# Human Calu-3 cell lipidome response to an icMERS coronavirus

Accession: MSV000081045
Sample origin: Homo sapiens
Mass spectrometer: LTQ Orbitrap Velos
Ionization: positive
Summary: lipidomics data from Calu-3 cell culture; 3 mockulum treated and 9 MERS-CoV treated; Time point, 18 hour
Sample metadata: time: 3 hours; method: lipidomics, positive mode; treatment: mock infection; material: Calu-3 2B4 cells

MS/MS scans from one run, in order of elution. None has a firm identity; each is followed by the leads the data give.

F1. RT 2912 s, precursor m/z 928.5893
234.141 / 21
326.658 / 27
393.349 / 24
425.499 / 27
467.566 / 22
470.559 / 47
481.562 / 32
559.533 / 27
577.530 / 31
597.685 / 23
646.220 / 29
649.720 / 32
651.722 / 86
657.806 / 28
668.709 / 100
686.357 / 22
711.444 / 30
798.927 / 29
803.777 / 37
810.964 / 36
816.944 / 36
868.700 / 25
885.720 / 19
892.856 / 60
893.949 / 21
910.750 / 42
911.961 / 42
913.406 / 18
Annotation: The ion is C49H87NO13P+. Another ion of the same compound would help confirm this. Some main peaks are unassigned, so the spectrum may be mixed.

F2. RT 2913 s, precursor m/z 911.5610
95.085 / 5 [C7H11+]
109.101 / 5 [C8H13+]
184.073 / 5
185.133 / 6 [C14H17+]
199.148 / 10 [C15H19+]
213.164 / 7 [C16H21+]
227.179 / 5 [C17H23+]
267.212 / 7
267.270 / 4
269.227 / 21 [C20H29+]
283.019 / 100
283.242 / 10 [C21H31+]
284.023 / 24
285.025 / 8
293.226 / 36 [C22H29+]
311.237 / 64 [C22H31O+]
327.234 / 6
341.305 / 93 [C21H41O3+]
367.263 / 92 [C25H35O2+]
385.273 / 14 [C25H37O3+]
395.315 / 10 [C24H43O4+]
628.535 / 8
629.535 / 11 [C37H73O7+]
645.314 / 5
650.522 / 5
651.533 / 72
669.543 / 12
911.562 / 19 [precursor]
Annotation: The ion is C49H84O13P+. Estimated probability 0.94.

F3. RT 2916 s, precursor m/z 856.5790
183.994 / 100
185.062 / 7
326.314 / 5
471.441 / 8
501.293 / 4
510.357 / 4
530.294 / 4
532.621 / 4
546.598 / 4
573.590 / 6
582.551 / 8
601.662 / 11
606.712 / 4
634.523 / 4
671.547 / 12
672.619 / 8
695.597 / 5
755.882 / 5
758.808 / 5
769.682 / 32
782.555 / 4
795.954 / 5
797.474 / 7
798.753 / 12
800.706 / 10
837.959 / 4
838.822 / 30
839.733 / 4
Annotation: Tentative composition C43H85NO13P+. The selected precursor is its M+2 isotope peak. Estimated probability 0.61.

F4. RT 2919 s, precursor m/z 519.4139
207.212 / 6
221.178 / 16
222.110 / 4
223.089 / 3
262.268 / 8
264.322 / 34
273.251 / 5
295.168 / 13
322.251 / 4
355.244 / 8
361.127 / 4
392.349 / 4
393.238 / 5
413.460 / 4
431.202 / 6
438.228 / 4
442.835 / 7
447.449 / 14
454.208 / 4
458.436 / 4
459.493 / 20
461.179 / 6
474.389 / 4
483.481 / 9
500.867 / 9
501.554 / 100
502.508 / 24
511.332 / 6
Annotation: Tentative composition C31H55N2O4+. A better scan would help confirm this. Some main peaks are unassigned, so the spectrum may be mixed.

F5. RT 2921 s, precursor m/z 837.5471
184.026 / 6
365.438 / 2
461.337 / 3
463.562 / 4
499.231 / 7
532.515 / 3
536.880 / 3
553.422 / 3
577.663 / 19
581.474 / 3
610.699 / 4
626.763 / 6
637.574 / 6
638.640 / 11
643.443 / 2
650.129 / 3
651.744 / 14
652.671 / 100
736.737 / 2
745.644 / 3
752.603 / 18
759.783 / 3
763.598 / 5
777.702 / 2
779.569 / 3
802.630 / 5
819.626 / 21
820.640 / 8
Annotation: Tentative composition C43H82O13P+. Another ion of the same compound would help confirm this. Some main peaks are unassigned, so the spectrum may be mixed.

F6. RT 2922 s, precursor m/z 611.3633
443.177 / 19 [C28H28O3P+]
499.239 / 100 [C32H36O3P+]
555.302 / 15 [C36H44O3P+]
Annotation: Tentative composition C40H52O3P+. Likely class: Benzene and substituted derivatives. Estimated probability 0.66.
Candidates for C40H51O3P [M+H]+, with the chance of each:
  CC(C)(C)c1ccc(OP(Oc2ccc(-c3ccccc3)cc2)Oc2ccc(C(C)(C)C)cc2C(C)(C)C)c(C(C)(C)C)c1 (in silico) 10%
  something else 90%

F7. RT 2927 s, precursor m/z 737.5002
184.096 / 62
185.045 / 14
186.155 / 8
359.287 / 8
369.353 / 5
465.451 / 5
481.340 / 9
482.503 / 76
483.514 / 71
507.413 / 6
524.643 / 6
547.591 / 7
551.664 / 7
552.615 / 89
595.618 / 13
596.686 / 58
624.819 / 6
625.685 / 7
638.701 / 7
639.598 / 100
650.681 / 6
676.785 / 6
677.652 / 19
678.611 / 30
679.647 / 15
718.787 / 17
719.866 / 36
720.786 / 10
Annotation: Tentative composition C44H70N2O5P+. Another ion of the same compound would help confirm this. Some main peaks are unassigned, so the spectrum may be mixed.

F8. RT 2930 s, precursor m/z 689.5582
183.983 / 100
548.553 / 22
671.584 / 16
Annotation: Reads as inorganic or metal-containing ion. Estimated probability 0.65.

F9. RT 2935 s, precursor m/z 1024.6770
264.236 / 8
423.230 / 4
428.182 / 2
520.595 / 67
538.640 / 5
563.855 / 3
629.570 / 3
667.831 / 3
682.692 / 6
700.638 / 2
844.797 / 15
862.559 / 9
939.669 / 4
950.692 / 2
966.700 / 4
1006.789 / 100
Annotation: Tentative composition C52H98NO18+. A better scan would help confirm this. Some main peaks are unassigned, so the spectrum may be mixed.

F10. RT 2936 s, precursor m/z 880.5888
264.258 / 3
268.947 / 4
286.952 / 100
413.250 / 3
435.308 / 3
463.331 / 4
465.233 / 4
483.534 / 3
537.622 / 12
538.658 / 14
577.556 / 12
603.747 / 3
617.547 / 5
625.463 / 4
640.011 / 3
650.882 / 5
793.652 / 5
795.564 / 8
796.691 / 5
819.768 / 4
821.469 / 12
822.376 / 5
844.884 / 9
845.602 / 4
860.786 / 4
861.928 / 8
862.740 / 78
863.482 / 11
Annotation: Tentative composition C45H87NO13P+. Some main peaks are unassigned, so the spectrum may be mixed.

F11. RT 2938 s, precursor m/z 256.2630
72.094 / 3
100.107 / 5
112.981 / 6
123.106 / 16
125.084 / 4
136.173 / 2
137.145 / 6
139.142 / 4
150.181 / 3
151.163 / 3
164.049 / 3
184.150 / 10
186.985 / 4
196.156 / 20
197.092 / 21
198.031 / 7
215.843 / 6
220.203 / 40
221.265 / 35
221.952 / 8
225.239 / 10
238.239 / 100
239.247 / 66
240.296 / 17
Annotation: Tentative composition C16H34NO+. A better scan would help confirm this. Some main peaks are unassigned, so the spectrum may be mixed.

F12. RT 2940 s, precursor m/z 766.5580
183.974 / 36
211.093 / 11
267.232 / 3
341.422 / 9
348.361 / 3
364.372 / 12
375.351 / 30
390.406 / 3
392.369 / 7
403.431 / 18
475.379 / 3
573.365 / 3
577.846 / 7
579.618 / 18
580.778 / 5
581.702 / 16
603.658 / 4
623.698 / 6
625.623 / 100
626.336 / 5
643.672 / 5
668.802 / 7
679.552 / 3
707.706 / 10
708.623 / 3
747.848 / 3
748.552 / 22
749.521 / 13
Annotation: Tentative composition C40H81NO10P+. A better scan would help confirm this.

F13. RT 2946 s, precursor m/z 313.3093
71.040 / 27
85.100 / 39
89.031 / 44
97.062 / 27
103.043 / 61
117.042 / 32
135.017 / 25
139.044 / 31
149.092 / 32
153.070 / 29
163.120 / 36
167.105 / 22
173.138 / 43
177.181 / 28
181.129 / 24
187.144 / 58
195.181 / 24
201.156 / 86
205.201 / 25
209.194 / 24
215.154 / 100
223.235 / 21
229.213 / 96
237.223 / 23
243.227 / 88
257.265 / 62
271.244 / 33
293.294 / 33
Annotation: Tentative composition C20H41O2+. Some main peaks are unassigned, so the spectrum may be mixed.

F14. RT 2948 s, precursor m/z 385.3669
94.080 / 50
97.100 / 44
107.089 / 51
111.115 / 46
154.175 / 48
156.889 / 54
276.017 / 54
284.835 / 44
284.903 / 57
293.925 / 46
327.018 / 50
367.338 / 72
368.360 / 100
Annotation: Tentative composition C24H49O3+. Another ion of the same compound would help confirm this.

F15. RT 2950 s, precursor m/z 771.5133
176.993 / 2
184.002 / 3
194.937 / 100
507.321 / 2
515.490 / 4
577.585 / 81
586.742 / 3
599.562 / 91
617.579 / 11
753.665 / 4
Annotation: Tentative composition C40H77NaO10P+. A better scan would help confirm this.

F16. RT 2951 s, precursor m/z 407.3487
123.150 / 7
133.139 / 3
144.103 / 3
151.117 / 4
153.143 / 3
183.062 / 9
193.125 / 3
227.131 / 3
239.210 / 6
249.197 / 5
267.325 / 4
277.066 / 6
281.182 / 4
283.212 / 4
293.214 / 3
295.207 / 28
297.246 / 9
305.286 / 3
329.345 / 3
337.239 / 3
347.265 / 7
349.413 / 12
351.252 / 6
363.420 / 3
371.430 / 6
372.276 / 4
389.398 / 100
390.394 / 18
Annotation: Tentative composition C24H48NaO3+. A better scan would help confirm this. Some main peaks are unassigned, so the spectrum may be mixed.

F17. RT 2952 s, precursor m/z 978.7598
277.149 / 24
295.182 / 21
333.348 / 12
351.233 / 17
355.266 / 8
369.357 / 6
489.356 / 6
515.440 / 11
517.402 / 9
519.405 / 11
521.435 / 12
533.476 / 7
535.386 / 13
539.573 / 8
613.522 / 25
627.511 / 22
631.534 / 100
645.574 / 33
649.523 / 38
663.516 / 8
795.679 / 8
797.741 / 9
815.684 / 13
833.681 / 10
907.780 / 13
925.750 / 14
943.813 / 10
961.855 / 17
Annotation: Tentative composition C57H104NO11+. A better scan would help confirm this.

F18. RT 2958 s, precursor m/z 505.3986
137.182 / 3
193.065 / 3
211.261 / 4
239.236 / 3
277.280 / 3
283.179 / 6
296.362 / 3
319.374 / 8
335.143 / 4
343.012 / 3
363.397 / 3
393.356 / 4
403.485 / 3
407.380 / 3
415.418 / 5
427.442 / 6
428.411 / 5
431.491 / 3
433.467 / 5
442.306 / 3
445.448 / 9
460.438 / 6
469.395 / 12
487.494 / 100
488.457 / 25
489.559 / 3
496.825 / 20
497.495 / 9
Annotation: Reads as siloxane background ion. A better scan would help confirm this. Estimated probability 0.93.

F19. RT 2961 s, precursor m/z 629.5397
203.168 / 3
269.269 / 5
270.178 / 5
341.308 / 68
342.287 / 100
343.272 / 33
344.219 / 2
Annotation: Tentative composition C41H71O4+. The selected precursor is its M+2 isotope peak.
